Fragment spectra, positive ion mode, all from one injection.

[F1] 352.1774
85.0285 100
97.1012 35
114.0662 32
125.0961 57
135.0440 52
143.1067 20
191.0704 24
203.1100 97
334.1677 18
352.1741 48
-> Candidate ion formulas, none certain: C15H30NO6S+ (88% of fragment height). Top candidate: [M+H]+ of C15H29NO6S. Assuming C15H30NO6S+: assigned ions: 334.1677 C15H28NO5S+, 203.1100 C10H19O2S+, 191.0704 C11H11O3+, 143.1067 C8H15O2+, 135.0440 C8H7O2+, 125.0961 C8H13O+, 97.1012 C7H13+, 85.0285 C4H5O2+. Losses from the precursor: H2O to 334.1677. It comes off at 196 s.

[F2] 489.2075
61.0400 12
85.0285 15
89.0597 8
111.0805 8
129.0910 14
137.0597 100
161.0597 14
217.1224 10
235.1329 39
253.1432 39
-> Candidate ion formulas, none certain: C21H33N2O11+ (100% of fragment height); C33H29O4+ (92% of fragment height). Assuming C21H33N2O11+: fragments: 253.1432 C14H21O4+, 235.1329 C14H19O3+, 217.1224 C14H17O2+, 161.0597 C10H9O2+, 137.0597 C8H9O2+, 129.0910 C7H13O2+, 111.0805 C7H11O+, 89.0597 C4H9O2+, 85.0285 C4H5O2+. It comes off at 213 s.

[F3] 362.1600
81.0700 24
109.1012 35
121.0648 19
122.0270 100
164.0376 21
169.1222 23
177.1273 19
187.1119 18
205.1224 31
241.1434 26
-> Small ions: 169.1222 C10H17O2+, 121.0648 C8H9O+, 109.1012 C8H13+, 81.0700 C6H9+. It comes off at 199 s.

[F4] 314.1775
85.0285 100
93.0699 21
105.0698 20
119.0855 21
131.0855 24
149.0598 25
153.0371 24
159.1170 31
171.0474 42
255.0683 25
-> Candidate ion formulas, none certain: C16H28NO3S+ (95% of fragment height). Assuming C16H28NO3S+: main product ions: 171.0474 C8H11O2S+, 159.1170 C12H15+, 153.0371 C8H9OS+, 149.0598 C9H9O2+, 131.0855 C10H11+, 119.0855 C9H11+, 105.0698 C8H9+, 93.0699 C7H9+, 85.0285 C4H5O2+. It comes off at 210 s.

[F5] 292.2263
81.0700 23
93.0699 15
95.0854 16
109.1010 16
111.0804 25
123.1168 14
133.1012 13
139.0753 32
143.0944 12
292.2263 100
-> Best ion formula, uncertain: C18H30NO2+. It comes off at 212 s.
Fragment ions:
- 81.0700 C6H9+
- 93.0699 C7H9+
- 95.0854 C7H11+
- 109.1010 C8H13+
- 111.0804 C7H11O+
- 123.1168 C9H15+
- 133.1012 C10H13+
- 139.0753 C8H11O2+
- 292.2263 C18H30NO2+ precursor

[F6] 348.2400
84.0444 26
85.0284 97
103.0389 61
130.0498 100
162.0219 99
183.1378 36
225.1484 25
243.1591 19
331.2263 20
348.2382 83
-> Small ions: 130.0498 C5H8NO3+, 103.0389 C4H7O3+, 85.0284 C4H5O2+, 84.0444 C4H6NO+. Commonly read as 84.0444 (glutamate or glutamine fragment), though other structures fit. It comes off at 212 s.

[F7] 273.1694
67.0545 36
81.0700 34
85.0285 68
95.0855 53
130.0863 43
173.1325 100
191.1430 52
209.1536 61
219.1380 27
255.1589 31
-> Losses from the precursor: H2O to 255.1589, 3 H2O to 219.1380, CH2O2 + H2O to 209.1536. Small ions: 95.0855 C7H11+, 85.0285 C4H5O2+, 81.0700 C6H9+, 67.0545 C5H7+. It comes off at 194 s.

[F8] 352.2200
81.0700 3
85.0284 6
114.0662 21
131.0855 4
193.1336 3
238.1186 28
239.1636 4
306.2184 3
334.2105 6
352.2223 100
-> Candidate ion formulas, none certain: C16H31N3NaO4+ (88% of fragment height). Losses from the precursor: H2O to 334.2105. Small ions: 131.0855 C10H11+, 114.0662 C4H8N3O+, 85.0284 C4H5O2+, 81.0700 C6H9+. It comes off at 204 s.

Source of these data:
Organism: Homo sapiens
Acquired on: Q Exactive
Study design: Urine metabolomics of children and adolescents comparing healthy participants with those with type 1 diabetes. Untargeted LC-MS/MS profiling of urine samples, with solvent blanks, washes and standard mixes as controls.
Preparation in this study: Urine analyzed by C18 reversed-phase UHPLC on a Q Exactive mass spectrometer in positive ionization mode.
Sample: method: C18 RP-UHPLC positive mode, Q Exactive; material: urine; clinical group: healthy
Dataset: SEED Grants - - Urine
